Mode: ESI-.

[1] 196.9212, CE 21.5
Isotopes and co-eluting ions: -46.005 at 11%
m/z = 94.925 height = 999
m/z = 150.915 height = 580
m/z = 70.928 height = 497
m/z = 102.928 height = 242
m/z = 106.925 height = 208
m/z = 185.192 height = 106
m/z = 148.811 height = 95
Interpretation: Likely inorganic or metal-containing ion. A better scan would help confirm this. Confidence 0.78. tR 40.3 min.

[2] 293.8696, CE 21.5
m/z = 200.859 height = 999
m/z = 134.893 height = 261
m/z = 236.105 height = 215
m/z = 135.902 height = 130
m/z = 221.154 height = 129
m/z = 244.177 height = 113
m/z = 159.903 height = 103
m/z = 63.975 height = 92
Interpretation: Likely inorganic or metal-containing ion. Confidence 0.80. tR 40.3 min.

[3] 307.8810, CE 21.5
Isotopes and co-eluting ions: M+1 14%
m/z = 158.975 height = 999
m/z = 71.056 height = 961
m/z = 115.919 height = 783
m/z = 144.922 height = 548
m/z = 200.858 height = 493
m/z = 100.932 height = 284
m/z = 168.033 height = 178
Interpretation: Likely inorganic or metal-containing ion. Confidence 0.80. tR 40.3 min.

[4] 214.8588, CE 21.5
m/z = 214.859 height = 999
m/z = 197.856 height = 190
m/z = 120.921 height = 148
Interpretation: Likely inorganic or metal-containing ion. A better scan would help confirm this. Confidence 0.78. tR 40.3 min.

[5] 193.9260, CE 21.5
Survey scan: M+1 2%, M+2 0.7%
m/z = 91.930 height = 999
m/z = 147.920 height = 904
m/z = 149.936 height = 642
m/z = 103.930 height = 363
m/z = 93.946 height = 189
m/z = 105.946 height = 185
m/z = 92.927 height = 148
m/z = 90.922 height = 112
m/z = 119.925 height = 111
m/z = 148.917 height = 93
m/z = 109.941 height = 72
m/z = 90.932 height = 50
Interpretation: Likely inorganic or metal-containing ion. Confidence 0.80. tR 40.4 min.

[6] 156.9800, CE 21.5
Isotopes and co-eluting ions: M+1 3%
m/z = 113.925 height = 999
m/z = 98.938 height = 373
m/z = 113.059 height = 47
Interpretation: Likely inorganic or metal-containing ion. Confidence 0.80. tR 40.4 min.

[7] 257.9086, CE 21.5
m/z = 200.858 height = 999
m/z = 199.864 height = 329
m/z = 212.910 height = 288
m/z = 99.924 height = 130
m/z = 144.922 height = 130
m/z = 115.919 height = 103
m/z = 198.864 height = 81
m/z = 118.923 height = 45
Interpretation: Likely inorganic or metal-containing ion. Confidence 0.80. tR 40.4 min.

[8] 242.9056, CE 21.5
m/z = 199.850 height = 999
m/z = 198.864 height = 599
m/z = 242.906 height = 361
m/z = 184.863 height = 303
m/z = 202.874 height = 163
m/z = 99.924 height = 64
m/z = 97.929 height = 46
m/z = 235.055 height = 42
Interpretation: Likely inorganic or metal-containing ion. Confidence 0.80. tR 40.4 min.

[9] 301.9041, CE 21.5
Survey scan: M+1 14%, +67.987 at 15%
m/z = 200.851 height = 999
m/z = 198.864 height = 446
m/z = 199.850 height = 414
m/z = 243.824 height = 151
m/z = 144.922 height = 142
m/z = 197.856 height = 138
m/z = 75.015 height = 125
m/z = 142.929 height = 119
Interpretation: Likely inorganic or metal-containing ion. Confidence 0.80. tR 40.4 min.

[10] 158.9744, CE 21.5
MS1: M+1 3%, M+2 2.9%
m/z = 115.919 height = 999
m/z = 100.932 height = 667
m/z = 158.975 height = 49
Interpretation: Likely inorganic or metal-containing ion. Confidence 0.80. tR 40.4 min.

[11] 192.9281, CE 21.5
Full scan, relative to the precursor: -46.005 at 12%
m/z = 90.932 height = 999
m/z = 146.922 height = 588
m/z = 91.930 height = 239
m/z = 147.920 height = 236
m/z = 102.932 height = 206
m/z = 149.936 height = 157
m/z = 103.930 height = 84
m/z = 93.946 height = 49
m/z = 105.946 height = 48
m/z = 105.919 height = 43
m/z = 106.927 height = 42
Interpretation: Likely inorganic or metal-containing ion. Confidence 0.80. tR 40.4 min.

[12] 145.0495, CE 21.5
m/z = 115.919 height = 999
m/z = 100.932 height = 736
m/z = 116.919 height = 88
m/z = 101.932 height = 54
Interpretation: Likely inorganic or metal-containing ion. Confidence 0.80. The spectrum may be mixed. tR 40.4 min.

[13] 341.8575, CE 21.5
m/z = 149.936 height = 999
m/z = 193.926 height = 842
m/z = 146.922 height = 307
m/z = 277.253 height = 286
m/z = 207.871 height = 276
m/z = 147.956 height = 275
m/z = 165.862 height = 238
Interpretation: Likely inorganic or metal-containing ion. Confidence 0.80. tR 40.4 min.

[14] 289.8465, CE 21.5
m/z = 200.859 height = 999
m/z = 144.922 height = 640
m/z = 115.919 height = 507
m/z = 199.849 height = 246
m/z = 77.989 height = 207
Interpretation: Likely inorganic or metal-containing ion. Confidence 0.80. tR 40.4 min.

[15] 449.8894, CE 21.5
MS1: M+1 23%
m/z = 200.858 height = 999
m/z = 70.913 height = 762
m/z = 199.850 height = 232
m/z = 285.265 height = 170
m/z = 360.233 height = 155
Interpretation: Likely inorganic or metal-containing ion. Confidence 0.65. tR 40.4 min.

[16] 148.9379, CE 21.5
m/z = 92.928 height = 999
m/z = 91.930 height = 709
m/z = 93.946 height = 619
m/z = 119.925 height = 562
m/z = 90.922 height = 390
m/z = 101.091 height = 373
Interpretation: Likely inorganic or metal-containing ion. Confidence 0.80. The spectrum may be mixed. tR 40.4 min.

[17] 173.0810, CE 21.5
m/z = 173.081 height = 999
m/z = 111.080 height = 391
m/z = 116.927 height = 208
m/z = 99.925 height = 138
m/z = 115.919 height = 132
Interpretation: Likely inorganic or metal-containing ion. A better scan would help confirm this. Confidence 0.78. tR 40.4 min.

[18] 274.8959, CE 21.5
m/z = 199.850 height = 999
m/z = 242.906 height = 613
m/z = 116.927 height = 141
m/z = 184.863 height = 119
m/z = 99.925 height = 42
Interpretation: Likely inorganic or metal-containing ion. Confidence 0.80. tR 40.4 min.

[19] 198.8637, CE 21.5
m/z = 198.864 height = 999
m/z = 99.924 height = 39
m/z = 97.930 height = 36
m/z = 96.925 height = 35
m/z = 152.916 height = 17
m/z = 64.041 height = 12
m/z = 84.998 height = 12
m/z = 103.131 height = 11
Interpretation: Likely inorganic or metal-containing ion. A better scan would help confirm this. Confidence 0.78. tR 40.4 min.

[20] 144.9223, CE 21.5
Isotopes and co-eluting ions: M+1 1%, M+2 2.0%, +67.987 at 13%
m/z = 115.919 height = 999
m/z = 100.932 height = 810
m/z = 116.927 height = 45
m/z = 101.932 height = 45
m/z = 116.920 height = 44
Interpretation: Likely inorganic or metal-containing ion. Confidence 0.80. tR 40.4 min.

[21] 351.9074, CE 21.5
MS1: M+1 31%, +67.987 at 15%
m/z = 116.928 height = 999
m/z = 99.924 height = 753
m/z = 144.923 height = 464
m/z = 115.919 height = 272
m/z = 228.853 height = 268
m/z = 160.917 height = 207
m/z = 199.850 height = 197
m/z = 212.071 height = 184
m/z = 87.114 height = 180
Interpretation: Likely inorganic or metal-containing ion. Confidence 0.80. tR 40.4 min.

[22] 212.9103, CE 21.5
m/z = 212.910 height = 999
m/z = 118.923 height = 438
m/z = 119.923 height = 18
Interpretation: Likely inorganic or metal-containing ion. Confidence 0.80. tR 40.4 min.

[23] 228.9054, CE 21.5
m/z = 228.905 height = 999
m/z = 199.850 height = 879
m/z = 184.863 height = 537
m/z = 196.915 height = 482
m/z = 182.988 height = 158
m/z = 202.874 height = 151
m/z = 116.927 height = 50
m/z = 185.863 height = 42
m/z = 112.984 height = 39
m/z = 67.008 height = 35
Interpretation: Likely inorganic or metal-containing ion. Confidence 0.80. The spectrum may be mixed. tR 40.4 min.

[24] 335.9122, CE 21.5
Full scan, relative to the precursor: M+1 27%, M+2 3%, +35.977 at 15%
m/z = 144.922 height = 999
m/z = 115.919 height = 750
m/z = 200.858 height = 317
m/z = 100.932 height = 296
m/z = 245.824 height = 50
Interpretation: Likely inorganic or metal-containing ion. Confidence 0.80. tR 40.4 min.

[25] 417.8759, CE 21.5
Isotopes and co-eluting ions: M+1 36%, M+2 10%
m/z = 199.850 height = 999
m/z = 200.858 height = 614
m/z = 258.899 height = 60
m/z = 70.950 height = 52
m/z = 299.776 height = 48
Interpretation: Likely inorganic or metal-containing ion. Confidence 0.80. tR 40.4 min.

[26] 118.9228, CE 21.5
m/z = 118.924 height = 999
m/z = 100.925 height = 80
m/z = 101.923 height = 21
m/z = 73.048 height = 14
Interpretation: Likely inorganic or metal-containing ion. A better scan would help confirm this. Confidence 0.78. The spectrum may be mixed. tR 40.4 min.

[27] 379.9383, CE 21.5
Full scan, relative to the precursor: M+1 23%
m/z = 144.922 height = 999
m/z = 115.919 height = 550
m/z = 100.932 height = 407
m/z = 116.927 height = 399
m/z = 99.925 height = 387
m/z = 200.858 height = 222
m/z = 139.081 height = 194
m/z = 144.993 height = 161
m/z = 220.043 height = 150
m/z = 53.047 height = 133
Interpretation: Likely inorganic or metal-containing ion. Confidence 0.80. tR 40.5 min.

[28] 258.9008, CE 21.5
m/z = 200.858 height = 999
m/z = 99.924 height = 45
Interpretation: Likely inorganic or metal-containing ion. A better scan would help confirm this. Confidence 0.78. tR 40.5 min.

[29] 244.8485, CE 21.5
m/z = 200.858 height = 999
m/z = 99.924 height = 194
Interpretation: Likely inorganic or metal-containing ion. A better scan would help confirm this. Confidence 0.78. tR 40.5 min.

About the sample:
Organism: Solanum lycopersicum
MS platform: Thermo Q Exactive Plus Orbitrap
Preparation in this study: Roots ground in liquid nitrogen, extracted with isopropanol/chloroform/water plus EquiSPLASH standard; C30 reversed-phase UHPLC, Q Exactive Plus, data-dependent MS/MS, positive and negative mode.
Strain: Moneymaker
Material: roots
Treatment: hypoxia (48 h waterlogging)
Method: C30 reversed phase, negative mode
Extract: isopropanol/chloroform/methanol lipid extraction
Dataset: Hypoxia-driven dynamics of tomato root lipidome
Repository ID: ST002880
